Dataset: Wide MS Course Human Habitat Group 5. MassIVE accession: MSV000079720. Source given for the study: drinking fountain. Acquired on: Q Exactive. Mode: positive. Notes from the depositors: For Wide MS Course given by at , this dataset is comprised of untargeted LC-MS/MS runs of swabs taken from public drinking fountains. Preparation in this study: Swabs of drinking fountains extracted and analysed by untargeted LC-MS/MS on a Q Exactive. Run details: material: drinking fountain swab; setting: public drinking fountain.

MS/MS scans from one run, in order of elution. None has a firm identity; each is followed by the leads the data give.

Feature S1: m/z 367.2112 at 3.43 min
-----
367.209 : 100 C20H31O6+ precursor
349.201 : 11 C20H29O5+ loss of H2O
183.141 : 11
183.102 : 12 C10H15O3+ loss of C10H16O3
165.091 : 16 C10H13O2+
137.096 : 11 C9H13O+
135.080 : 10 C9H11O+
133.101 : 11 C10H13+
125.096 : 9 C8H13O+
125.060 : 10 C7H9O2+
123.081 : 15 C8H11O+
121.103 : 11
119.087 : 11
111.082 : 12
109.065 : 17 C7H9O+
107.087 : 16
99.044 : 52 C5H7O2+
97.065 : 10 C6H9O+
95.086 : 14 C7H11+
95.051 : 14
93.070 : 14 C7H9+
81.070 : 12 C6H9+
-----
C20H31O6+; most likely C20H30O6 as [M+H]+. No structure assigned. A better scan would help confirm this.

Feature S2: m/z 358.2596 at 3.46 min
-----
358.263 : 18 C19H36NO5+ precursor
296.193 : 20
295.190 : 93 C17H27O4+ loss of C2H9NO
277.180 : 16 C17H25O3+ loss of C2H11NO2
256.226 : 9 C15H30NO2+ loss of C4H6O3
210.121 : 16
209.117 : 100
191.106 : 10 C12H15O2+ loss of C7H21NO3
177.054 : 8 C10H9O3+ loss of C9H27NO2
155.107 : 10 C9H15O2+
153.091 : 8 C9H13O2+
137.060 : 13 C8H9O2+
127.112 : 9 C8H15O+
125.096 : 11 C8H13O+
125.061 : 11
123.081 : 9 C8H11O+
111.082 : 8
109.065 : 8 C7H9O+
107.086 : 8 C8H11+
99.044 : 10 C5H7O2+
95.086 : 10 C7H11+
95.049 : 9 C6H7O+
-----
Tentative composition C19H36NO5+. A better scan would help confirm this.

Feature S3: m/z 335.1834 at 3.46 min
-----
335.182 : 100 C17H28NaO5+ precursor
277.144 : 1
151.112 : 2 C10H15O+ loss of C7H13NaO4
149.096 : 2 C10H13O+ loss of C7H15NaO4
145.101 : 2 C11H13+ loss of C6H15NaO5
135.080 : 2 C9H11O+
133.101 : 2 C10H13+
125.096 : 4 C8H13O+
123.081 : 2 C8H11O+
111.081 : 2 C7H11O+
109.065 : 2 C7H9O+
107.086 : 3 C8H11+
99.081 : 2 C6H11O+
99.044 : 2 C5H7O2+
97.065 : 2 C6H9O+
95.086 : 3 C7H11+
95.050 : 2 C6H7O+
93.070 : 2 C7H9+
91.055 : 7 C7H7+
89.060 : 2
85.065 : 3 C5H9O+
81.070 : 2 C6H9+
-----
Tentative composition C17H28NaO5+. Another ion of the same compound would help confirm this.

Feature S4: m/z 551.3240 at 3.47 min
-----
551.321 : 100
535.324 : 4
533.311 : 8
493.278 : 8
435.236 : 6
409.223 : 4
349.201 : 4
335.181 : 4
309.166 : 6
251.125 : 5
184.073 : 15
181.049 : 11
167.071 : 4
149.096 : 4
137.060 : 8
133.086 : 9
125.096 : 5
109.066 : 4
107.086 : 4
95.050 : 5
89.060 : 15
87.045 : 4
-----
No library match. Formula: undetermined. Fragments with one fitting formula: 133.086 C6H13O3+, 125.096 C8H13O+, 107.086 C8H11+, 95.050 C6H7O+, 89.060 C4H9O2+. Possible markers: 133.086 (polyethylene glycol unit), 89.060 (polyethylene glycol unit).

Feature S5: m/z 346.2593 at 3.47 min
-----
312.225 : 21
311.221 : 83 C18H31O4+ loss of H2O + NH3
293.211 : 62 C18H29O3+ loss of 2 H2O + NH3
275.200 : 33 C18H27O2+ loss of H9NO3
211.931 : 48
169.124 : 18
165.130 : 16
155.106 : 39 C9H15O2+ loss of C9H21NO3
151.112 : 19 C10H15O+ loss of C8H21NO4
141.091 : 24 C8H13O2+
131.974 : 36
127.112 : 35 C8H15O+
125.096 : 100 C8H13O+
123.080 : 32 C8H11O+
113.964 : 69
109.102 : 22 C8H13+
107.086 : 21 C8H11+
99.044 : 22 C5H7O2+
97.065 : 25 C6H9O+
95.086 : 18 C7H11+
93.070 : 20 C7H9+
81.071 : 18
-----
C18H36NO5+; most likely C18H32O5 as [M+NH4]+. No structure assigned.

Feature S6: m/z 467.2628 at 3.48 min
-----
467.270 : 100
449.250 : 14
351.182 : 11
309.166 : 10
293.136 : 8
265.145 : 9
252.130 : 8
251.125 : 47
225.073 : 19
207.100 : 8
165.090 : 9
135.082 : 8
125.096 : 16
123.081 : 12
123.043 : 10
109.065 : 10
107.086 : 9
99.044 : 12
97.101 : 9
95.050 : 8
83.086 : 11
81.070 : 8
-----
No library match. Formula: undetermined. Fragments with one fitting formula: 125.096 C8H13O+, 123.081 C8H11O+, 109.065 C7H9O+, 107.086 C8H11+, 99.044 C5H7O2+, 97.101 C7H13+, 95.050 C6H7O+, 83.086 C6H11+, 81.070 C6H9+.

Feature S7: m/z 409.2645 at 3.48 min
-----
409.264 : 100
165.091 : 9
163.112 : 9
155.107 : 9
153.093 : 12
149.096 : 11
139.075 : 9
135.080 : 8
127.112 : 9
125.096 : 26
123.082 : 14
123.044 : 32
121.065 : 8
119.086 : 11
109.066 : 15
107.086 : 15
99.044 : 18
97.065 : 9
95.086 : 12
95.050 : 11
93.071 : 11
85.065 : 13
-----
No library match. Formula: undetermined. Fragments with one fitting formula: 163.112 C11H15O+, 155.107 C9H15O2+, 149.096 C10H13O+, 135.080 C9H11O+, 127.112 C8H15O+, 125.096 C8H13O+, 123.044 C7H7O2+, 121.065 C8H9O+, 119.086 C9H11+, 107.086 C8H11+, 99.044 C5H7O2+, 97.065 C6H9O+, 95.086 C7H11+, 95.050 C6H7O+, 85.065 C5H9O+.

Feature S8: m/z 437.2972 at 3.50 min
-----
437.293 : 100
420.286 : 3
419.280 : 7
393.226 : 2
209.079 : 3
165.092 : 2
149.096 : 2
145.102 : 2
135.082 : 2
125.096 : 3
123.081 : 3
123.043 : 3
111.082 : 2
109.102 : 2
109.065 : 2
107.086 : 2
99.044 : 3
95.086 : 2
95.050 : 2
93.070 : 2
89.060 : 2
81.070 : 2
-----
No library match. Formula: undetermined. Fragments with one fitting formula: 125.096 C8H13O+, 123.081 C8H11O+, 109.065 C7H9O+, 107.086 C8H11+, 99.044 C5H7O2+, 95.086 C7H11+, 95.050 C6H7O+, 93.070 C7H9+, 89.060 C4H9O2+, 81.070 C6H9+. Possible markers: 89.060 (polyethylene glycol unit).

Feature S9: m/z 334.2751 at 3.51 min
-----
334.274 : 100 C21H36NO2+ precursor
317.216 : 7
278.185 : 5
277.182 : 41
277.148 : 9
226.216 : 11 C14H28NO+ loss of C7H8O
199.169 : 29 C12H23O2+ loss of C9H13N
181.159 : 18 C12H21O+ loss of C9H15NO
167.070 : 5
151.112 : 5 C10H15O+ loss of C11H21NO
125.098 : 11
123.082 : 6
121.101 : 5 C9H13+
107.086 : 7 C8H11+
99.081 : 28 C6H11O+
99.044 : 6 C5H7O2+
97.065 : 12 C6H9O+
95.087 : 7
93.070 : 6 C7H9+
91.056 : 33
85.065 : 12 C5H9O+
81.071 : 6 C6H9+
-----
Tentative composition C21H36NO2+.

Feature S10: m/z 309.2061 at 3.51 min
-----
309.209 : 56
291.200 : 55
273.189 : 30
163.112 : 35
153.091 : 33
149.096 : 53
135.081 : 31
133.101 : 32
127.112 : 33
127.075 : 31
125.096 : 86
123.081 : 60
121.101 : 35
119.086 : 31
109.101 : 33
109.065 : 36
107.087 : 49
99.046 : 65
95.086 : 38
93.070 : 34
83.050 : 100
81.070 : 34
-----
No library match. Formula: undetermined. Fragments with one fitting formula: 163.112 C11H15O+, 149.096 C10H13O+, 135.081 C9H11O+, 133.101 C10H13+, 127.112 C8H15O+, 127.075 C7H11O2+, 125.096 C8H13O+, 123.081 C8H11O+, 121.101 C9H13+, 119.086 C9H11+, 109.101 C8H13+, 109.065 C7H9O+, 95.086 C7H11+, 93.070 C7H9+, 83.050 C5H7O+, 81.070 C6H9+.

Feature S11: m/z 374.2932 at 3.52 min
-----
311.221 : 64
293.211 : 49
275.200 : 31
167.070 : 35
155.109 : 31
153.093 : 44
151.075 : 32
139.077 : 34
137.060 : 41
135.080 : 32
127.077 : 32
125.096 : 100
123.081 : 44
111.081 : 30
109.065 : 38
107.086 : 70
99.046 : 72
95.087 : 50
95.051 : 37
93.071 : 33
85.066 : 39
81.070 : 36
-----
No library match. Formula: undetermined. Fragments with one fitting formula: 125.096 C8H13O+, 123.081 C8H11O+, 111.081 C7H11O+, 109.065 C7H9O+, 107.086 C8H11+, 81.070 C6H9+.

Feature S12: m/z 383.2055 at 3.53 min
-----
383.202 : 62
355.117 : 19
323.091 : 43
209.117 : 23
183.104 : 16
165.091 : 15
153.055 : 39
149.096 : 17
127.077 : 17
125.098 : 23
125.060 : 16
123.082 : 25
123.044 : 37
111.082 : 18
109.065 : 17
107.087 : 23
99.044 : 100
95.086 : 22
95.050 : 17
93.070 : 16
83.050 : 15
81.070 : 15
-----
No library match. Formula: undetermined. Fragments with one fitting formula: 153.055 C8H9O3+, 149.096 C10H13O+, 125.060 C7H9O2+, 109.065 C7H9O+, 99.044 C5H7O2+, 95.086 C7H11+, 95.050 C6H7O+, 93.070 C7H9+, 83.050 C5H7O+, 81.070 C6H9+.

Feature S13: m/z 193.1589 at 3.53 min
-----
193.159 : 24 C13H21O+ precursor
176.151 : 7
175.148 : 44 C13H19+ loss of H2O
161.059 : 14
147.117 : 5 C11H15+ loss of C2H6O
137.096 : 6 C9H13O+ loss of C4H8
136.120 : 12
135.117 : 100 C10H15+ loss of C3H6O
135.081 : 3
135.044 : 6
134.105 : 4
133.101 : 33 C10H13+ loss of C3H8O
133.065 : 8
123.117 : 5 C9H15+ loss of C4H6O
121.101 : 3
119.086 : 18 C9H11+ loss of C4H10O
107.086 : 22 C8H11+ loss of C5H10O
105.070 : 13 C8H9+ loss of C5H12O
95.086 : 7 C7H11+ loss of C6H10O
93.070 : 16 C7H9+ loss of C6H12O
91.055 : 4
81.070 : 6 C6H9+ loss of C7H12O
-----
C13H21O+; most likely C13H20O as [M+H]+. No structure assigned.
Candidates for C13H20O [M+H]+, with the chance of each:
  Ionone, CC(=O)C=CC1C(C)=CCCC1(C)C, p=7%
  1-(3-methyl-6-prop-1-en-2-ylcyclohex-2-en-1-yl)propan-2-one, C=C(C)C1CCC(C)=CC1CC(C)=O, p=5%
  pseudoionone, CC(=O)C=CC=C(C)CCC=C(C)C, p=4%
  none of these, p=84%

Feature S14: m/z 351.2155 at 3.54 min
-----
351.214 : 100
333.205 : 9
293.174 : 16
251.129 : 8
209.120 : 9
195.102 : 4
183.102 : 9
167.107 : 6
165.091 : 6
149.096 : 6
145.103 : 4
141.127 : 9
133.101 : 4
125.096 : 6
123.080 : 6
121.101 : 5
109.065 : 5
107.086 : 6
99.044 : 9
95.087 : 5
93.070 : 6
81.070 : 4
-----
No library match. Ranked ion formulas (unconfirmed): C20H31O5+ (80% of fragment height). Under C20H31O5+: main product ions: 333.205 C20H29O4+, 293.174 C17H25O4+, 195.102 C11H15O3+, 183.102 C10H15O3+, 167.107 C10H15O2+, 165.091 C10H13O2+, 149.096 C10H13O+, 141.127 C9H17O+, 133.101 C10H13+, 125.096 C8H13O+, 123.080 C8H11O+, 121.101 C9H13+, 109.065 C7H9O+, 107.086 C8H11+, 99.044 C5H7O2+, 93.070 C7H9+, 81.070 C6H9+. Mass differences fit H2O to 333.205.

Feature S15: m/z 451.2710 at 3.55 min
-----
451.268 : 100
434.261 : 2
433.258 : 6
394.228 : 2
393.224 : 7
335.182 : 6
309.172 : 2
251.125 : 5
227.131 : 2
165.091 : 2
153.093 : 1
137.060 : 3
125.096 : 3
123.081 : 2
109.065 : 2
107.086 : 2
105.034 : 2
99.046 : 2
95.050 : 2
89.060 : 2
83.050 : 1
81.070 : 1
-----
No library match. Formula: undetermined. Fragments with one fitting formula: 125.096 C8H13O+, 123.081 C8H11O+, 109.065 C7H9O+, 107.086 C8H11+, 95.050 C6H7O+, 89.060 C4H9O2+, 83.050 C5H7O+, 81.070 C6H9+. Possible markers: 89.060 (polyethylene glycol unit).

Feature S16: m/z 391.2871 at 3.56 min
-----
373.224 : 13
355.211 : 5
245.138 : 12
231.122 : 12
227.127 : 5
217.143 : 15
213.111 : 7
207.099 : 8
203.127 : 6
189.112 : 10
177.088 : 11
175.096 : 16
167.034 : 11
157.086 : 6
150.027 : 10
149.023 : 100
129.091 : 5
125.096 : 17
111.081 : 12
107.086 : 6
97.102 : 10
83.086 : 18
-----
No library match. Ranked ion formulas (unconfirmed): C21H43O4S+ (69% of fragment height). Fragments with one fitting formula: 157.086 C8H13O3+, 125.096 C8H13O+, 111.081 C7H11O+, 107.086 C8H11+, 97.102 C7H13+, 83.086 C6H11+.

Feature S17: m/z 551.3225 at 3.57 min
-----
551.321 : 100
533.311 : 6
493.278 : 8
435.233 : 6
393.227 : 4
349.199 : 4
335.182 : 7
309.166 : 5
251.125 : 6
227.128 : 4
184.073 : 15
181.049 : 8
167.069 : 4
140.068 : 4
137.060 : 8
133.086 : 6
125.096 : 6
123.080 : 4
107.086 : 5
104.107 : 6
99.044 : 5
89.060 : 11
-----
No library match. Formula: undetermined. Mass differences fit H2O to 533.311. Fragments with one fitting formula: 133.086 C6H13O3+, 125.096 C8H13O+, 123.080 C8H11O+, 107.086 C8H11+, 104.107 C5H14NO+, 99.044 C5H7O2+, 89.060 C4H9O2+. Possible markers: 133.086 (polyethylene glycol unit), 104.107 (choline), 89.060 (polyethylene glycol unit).

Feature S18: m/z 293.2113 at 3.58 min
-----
275.205 : 30
253.126 : 89
253.090 : 38
237.091 : 66
211.075 : 94
209.117 : 95 C12H17O3+ loss of C6H12
199.075 : 34
133.103 : 32
132.057 : 60 C9H8O+•
131.049 : 100 C9H7O+ loss of C9H22O2
127.112 : 44 C8H15O+ loss of C10H14O2
125.060 : 28 C7H9O2+ loss of C11H20O
123.081 : 44 C8H11O+ loss of C10H18O2
121.101 : 33 C9H13+ loss of C9H16O3
119.086 : 37 C9H11+ loss of C9H18O3
109.065 : 33 C7H9O+ loss of C11H20O2
107.086 : 44 C8H11+ loss of C10H18O3
105.070 : 30 C8H9+ loss of C10H20O3
99.081 : 42 C6H11O+ loss of C12H18O2
95.086 : 46 C7H11+ loss of C11H18O3
93.070 : 37 C7H9+
81.070 : 35 C6H9+
-----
C18H29O3+; most likely C18H28O3 as [M+H]+. No structure assigned.

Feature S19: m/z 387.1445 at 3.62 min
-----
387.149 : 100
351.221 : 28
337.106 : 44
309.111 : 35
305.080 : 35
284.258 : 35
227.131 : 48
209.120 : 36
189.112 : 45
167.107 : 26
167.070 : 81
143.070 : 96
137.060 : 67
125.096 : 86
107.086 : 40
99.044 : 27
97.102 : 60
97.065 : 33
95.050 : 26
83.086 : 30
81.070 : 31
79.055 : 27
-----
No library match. Ranked ion formulas (unconfirmed): C21H23O7+ (82% of fragment height); C22H19N4O3+ (81% of fragment height). Fragments with one fitting formula: 143.070 C7H11O3+, 125.096 C8H13O+, 107.086 C8H11+, 99.044 C5H7O2+, 97.102 C7H13+, 97.065 C6H9O+, 95.050 C6H7O+, 83.086 C6H11+, 81.070 C6H9+, 79.055 C6H7+.

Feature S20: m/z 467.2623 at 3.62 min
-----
467.259 : 54 C23H40NaO8+ precursor
449.249 : 5 C23H38NaO7+ loss of H2O
351.178 : 14 C17H28NaO6+ loss of C6H12O2
309.167 : 9 C15H26NaO5+ loss of C8H14O3
293.136 : 18 C14H22NaO5+ loss of C9H18O3
291.156 : 5 C15H24NaO4+ loss of C8H16O4
265.140 : 12 C13H22NaO4+
252.129 : 15
251.125 : 100 C12H20NaO4+
233.115 : 6 C12H18NaO3+
207.100 : 6 C10H16NaO3+
167.068 : 9 C7H12NaO3+
165.090 : 5 C10H13O2+
149.096 : 5 C10H13O+
125.096 : 5 C8H13O+
123.081 : 6 C8H11O+
123.044 : 9 C7H7O2+
109.065 : 6 C7H9O+
107.086 : 6 C8H11+
99.044 : 8 C5H7O2+
95.050 : 5 C6H7O+
89.060 : 6 C4H9O2+
-----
Tentative composition C23H40NaO8+. A better scan would help confirm this.

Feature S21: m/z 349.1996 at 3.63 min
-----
349.198 : 100 C18H30NaO5+ precursor
333.211 : 6
315.195 : 4
293.175 : 4 C17H25O4+ loss of CH5NaO
233.114 : 5 C12H18NaO3+ loss of C6H12O2
190.096 : 6
183.102 : 5 C10H15O3+ loss of C8H15NaO2
175.073 : 8 C9H12NaO2+ loss of C9H18O3
167.107 : 3 C10H15O2+ loss of C8H15NaO3
165.091 : 4 C10H13O2+ loss of C8H17NaO3
149.096 : 4 C10H13O+
135.080 : 4 C9H11O+
133.062 : 5 C7H10NaO+
125.096 : 4 C8H13O+
123.081 : 4 C8H11O+
111.081 : 3 C7H11O+
109.065 : 4 C7H9O+
107.086 : 5 C8H11+
101.060 : 8 C5H9O2+
99.044 : 7 C5H7O2+
95.086 : 4 C7H11+
93.070 : 4 C7H9+
-----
Tentative composition C18H30NaO5+.

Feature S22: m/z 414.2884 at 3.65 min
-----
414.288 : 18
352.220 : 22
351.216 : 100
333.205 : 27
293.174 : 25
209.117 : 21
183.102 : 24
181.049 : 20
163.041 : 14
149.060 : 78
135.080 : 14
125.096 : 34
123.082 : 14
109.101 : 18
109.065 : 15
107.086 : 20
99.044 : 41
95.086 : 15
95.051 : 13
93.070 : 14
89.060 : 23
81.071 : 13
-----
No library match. Formula: undetermined. Fragments with one fitting formula: 135.080 C9H11O+, 125.096 C8H13O+, 109.101 C8H13+, 109.065 C7H9O+, 107.086 C8H11+, 99.044 C5H7O2+, 95.086 C7H11+, 93.070 C7H9+, 89.060 C4H9O2+, 81.071 C6H9+. Possible markers: 89.060 (polyethylene glycol unit).
